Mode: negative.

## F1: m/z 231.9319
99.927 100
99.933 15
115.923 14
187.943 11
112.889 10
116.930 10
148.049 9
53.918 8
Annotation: Likely inorganic or metal-containing ion. Observed at 820 s. Collision energy 53.

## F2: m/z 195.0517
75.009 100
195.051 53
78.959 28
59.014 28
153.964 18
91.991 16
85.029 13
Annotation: Ion formula probably C6H11O7-. Likely class: Organooxygen compounds. Observed at 823 s. Collision energy 53.
Annotated peaks: 59.014: C2H3O2-; 75.009: C2H3O3-; 85.029: C4H5O2-; 195.051: precursor

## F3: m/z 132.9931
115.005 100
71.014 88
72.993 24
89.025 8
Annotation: By mass alone: 71.014 C3H3O2-. No confident formula. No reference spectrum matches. The spectrum may be mixed. Observed at 814 s. Collision energy 53.

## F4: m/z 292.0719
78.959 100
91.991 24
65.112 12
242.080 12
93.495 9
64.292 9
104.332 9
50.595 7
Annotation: Likely Glycero-3-phosphocholine, C[N+](C)(C)CCOP(=O)([O-])OCC(O)CO (C8H20NO6P, [M+Cl]-). Observed at 808 s. Collision energy 53.
Possible structures for C8H20NO6P [M+Cl]- (probability): Glycero-3-phosphocholine, C[N+](C)(C)CCOP(=O)([O-])OCC(O)CO 0.87; something else 0.13

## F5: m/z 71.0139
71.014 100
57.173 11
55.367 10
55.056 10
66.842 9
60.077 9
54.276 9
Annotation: Ion formula probably C3H3O2-. May be an in-source fragment. Observed at 827 s. Collision energy 53.

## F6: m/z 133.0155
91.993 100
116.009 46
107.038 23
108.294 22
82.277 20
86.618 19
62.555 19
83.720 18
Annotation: Ion formula probably C5HN4O-. A better scan would help confirm this. Some main peaks are unassigned, so the spectrum may be mixed. Observed at 804 s. Collision energy 53.

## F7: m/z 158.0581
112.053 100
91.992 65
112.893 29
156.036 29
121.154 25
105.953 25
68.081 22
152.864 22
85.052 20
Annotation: Ion formula probably C3H13NO4P-. A better scan would help confirm this. Some main peaks are unassigned, so the spectrum may be mixed. Observed at 810 s. Collision energy 53.

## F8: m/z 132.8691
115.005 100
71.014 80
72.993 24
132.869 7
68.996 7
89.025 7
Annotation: No confident formula. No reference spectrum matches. The spectrum may be mixed. Observed at 824 s. Collision energy 53.

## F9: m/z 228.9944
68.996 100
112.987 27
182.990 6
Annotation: Ion formula probably C4H3F6O4-. Observed at 807 s. Collision energy 53.
Annotated peaks: 68.996: CF3-; 182.990: C3HF6O2-

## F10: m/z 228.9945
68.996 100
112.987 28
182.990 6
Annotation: Ion formula probably C4H3F6O4-. Observed at 829 s. Collision energy 53.
Annotated peaks: 68.996: CF3-; 182.990: C3HF6O2-

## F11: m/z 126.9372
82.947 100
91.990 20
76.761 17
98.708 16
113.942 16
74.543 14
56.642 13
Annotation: Likely inorganic or metal-containing ion. A better scan would help confirm this. Observed at 826 s. Collision energy 53.

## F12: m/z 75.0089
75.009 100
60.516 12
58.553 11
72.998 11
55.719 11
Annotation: Ion formula probably C2H3O3-. May be an in-source fragment. Observed at 807 s. Collision energy 53.

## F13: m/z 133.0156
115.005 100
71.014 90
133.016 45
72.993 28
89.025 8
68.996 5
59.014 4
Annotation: Ion formula probably C5HN4O-. A better scan would help confirm this. Observed at 810 s. Collision energy 53.

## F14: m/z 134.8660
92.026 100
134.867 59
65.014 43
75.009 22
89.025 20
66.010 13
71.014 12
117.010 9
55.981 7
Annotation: No confident formula. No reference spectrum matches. The spectrum may be mixed. Observed at 821 s. Collision energy 53.

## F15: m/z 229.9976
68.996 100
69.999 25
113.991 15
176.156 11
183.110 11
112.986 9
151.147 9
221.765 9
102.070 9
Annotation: Ion formula probably C4H3F6O4-. What was isolated is the M+1 isotope of that ion. Observed at 810 s. Collision energy 53.

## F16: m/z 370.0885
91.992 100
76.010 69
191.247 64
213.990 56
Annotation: Ion formula probably C10H22NNaO10P-. Another ion of the same compound would help confirm this. Some main peaks are unassigned, so the spectrum may be mixed. Observed at 808 s. Collision energy 53.

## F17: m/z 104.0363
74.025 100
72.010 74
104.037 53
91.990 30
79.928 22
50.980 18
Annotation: Neutral losses: CH2O to 74.025, CH4O to 72.010. By mass alone: 74.025 C2H4NO2-, 72.010 C2H2NO2-. No confident formula. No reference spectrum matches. Observed at 820 s. Collision energy 53.

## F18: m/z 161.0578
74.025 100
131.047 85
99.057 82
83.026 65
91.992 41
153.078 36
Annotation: Ion C5H9N2O4-, likely [M-H]- of C5H10N2O4; structure open. Observed at 817 s. Collision energy 53.
Possible structures for C5H10N2O4 [M-H]- (probability): Glycyl-serine, NCC(=O)NC(CO)C(=O)O 0.07; Serylglycine, NC(CO)C(=O)NCC(=O)O 0.03; something else 0.90
Annotated peaks: 74.025: C2H4NO2-; 83.026: C3H3N2O-; 99.057: C4H7N2O-

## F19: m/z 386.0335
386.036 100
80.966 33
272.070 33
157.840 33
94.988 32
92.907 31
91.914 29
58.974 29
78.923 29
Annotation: Likely inorganic or metal-containing ion. Observed at 807 s. Collision energy 53.

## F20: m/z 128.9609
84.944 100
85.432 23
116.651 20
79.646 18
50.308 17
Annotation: Likely inorganic or metal-containing ion. A better scan would help confirm this. The spectrum may be mixed. Observed at 824 s. Collision energy 53.

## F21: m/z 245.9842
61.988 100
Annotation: Ranked ion formulas (unconfirmed): C4H9NO7PS- (score 0.75, explains 69%). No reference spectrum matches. Observed at 826 s. Collision energy 53.

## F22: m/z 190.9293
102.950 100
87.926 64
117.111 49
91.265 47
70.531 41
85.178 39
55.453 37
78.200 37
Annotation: Likely inorganic or metal-containing ion. A better scan would help confirm this. Observed at 814 s. Collision energy 53.

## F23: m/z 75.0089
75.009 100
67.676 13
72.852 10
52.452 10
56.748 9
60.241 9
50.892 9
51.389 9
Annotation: The ion is C2H3O3-. A better scan would help confirm this. Observed at 830 s. Collision energy 53.

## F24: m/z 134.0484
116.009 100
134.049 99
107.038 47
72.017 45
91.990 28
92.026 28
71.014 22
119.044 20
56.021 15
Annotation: Neutral losses: HCN to 107.038. No confident formula. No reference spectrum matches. The spectrum may be mixed. Observed at 814 s. Collision energy 53.

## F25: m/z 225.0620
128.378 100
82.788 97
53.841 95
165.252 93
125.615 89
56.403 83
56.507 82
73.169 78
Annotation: Ion formula probably C7H13O8-. A better scan would help confirm this. Some main peaks are unassigned, so the spectrum may be mixed. Observed at 830 s. Collision energy 53.

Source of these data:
Sample origin: Mus musculus
MS platform: Thermo Q Exactive Orbitrap
Run details: time: 4 h after injection; treatment: intracerebroventricular leptin; dose: 3 µg per mouse; material: duodenum intestinal content; chromatography: HILIC; Merck SeQuant ZIC-HILIC (150 x 2.1 mm, 5 µm); treatment group: Leptin
Study: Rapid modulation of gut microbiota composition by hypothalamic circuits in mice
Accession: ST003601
